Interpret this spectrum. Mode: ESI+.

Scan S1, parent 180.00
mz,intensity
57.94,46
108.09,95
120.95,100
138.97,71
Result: Reads as inorganic or metal-containing ion. A better scan would help confirm this. Estimated probability 0.78. Elutes at 13.7 min.

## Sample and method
Mass spectrometer: ABI Sciex 5600 TripleTOF
Run type: standard
Run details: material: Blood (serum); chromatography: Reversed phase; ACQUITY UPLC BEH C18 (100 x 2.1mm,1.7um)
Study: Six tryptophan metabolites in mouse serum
